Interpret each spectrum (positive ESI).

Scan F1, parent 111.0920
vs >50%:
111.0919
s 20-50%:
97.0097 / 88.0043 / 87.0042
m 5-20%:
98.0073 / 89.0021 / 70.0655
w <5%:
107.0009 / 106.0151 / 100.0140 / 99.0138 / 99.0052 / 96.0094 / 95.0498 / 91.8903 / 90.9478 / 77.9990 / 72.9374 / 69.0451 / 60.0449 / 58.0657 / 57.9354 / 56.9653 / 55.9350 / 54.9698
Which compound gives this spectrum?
Tentative composition C6H11N2+. This spectrum alone may not be enough to confirm it. Retention 5.7 min.

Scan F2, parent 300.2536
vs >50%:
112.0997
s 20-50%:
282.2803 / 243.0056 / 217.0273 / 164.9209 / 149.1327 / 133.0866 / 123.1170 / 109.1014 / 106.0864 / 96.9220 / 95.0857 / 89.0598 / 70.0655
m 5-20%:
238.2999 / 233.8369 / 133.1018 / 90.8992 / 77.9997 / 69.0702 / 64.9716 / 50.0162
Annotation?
Tentative composition C17H34NO3+. Much of the strong signal is not assigned to this ion. Retention 5.7 min.

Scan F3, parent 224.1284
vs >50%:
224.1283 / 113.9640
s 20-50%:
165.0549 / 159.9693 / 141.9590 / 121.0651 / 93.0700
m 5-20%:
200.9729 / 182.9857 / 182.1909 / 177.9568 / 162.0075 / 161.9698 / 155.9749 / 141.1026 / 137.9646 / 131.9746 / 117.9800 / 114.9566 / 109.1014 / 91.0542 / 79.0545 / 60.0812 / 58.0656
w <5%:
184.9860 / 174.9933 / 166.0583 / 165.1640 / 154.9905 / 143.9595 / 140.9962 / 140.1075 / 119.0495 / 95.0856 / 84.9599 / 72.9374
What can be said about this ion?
Tentative composition C12H18NO3+. This spectrum alone may not be enough to confirm it. Much of the strong signal is not assigned to this ion. Retention 5.6 min.

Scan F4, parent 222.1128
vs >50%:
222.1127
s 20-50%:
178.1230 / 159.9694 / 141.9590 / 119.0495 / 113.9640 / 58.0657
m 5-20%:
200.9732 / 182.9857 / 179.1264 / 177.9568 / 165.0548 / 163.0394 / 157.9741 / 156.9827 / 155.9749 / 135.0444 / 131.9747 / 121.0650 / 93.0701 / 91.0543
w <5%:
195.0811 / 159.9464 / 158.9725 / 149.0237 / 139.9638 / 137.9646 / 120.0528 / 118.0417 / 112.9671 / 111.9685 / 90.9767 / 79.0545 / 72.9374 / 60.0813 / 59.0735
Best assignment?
Ion formula C12H16NO3+; adduct and structure open. Retention 5.7 min.

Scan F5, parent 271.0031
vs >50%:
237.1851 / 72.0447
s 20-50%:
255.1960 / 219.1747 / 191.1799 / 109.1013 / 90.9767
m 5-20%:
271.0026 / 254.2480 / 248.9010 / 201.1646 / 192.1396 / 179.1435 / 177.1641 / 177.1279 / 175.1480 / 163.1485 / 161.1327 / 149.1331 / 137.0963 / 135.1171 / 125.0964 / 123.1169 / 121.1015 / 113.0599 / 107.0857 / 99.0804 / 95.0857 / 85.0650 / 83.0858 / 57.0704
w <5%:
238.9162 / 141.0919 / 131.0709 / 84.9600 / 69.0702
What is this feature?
Tentative composition C10H11N2OS3+. A better scan would help confirm this. Much of the strong signal is not assigned to this ion. Retention 5.7 min.

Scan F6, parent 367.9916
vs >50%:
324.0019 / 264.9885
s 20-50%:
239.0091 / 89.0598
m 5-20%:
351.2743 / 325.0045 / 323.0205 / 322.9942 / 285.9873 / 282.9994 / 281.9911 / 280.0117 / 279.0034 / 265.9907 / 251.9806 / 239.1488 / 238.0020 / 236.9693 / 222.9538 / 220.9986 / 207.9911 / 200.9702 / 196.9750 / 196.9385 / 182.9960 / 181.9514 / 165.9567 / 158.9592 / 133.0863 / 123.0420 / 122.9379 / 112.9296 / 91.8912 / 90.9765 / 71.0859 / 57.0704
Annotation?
Likely metal adduct ion. A better scan would help confirm this. Retention 5.7 min.

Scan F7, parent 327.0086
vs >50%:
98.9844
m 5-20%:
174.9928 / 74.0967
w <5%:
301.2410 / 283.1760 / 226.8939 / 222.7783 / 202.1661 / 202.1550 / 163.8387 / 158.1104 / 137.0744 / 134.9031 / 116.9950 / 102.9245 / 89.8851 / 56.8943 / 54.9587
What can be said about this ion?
Tentative composition C9H19Cl3O4P+. This spectrum alone may not be enough to confirm it. Retention 5.7 min.

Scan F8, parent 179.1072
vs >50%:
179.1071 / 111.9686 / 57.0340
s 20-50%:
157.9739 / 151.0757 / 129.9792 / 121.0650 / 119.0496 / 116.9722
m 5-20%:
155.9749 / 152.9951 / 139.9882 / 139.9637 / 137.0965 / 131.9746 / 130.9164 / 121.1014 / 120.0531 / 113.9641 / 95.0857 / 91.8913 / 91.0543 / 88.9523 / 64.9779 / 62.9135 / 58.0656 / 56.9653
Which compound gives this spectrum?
Tentative composition C11H15O2+. Retention 5.6 min.

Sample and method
Organism: Rattus norvegicus
MS platform: Q Exactive
Sex: female
Dataset: Nicotine Feeding Response Metabolomics
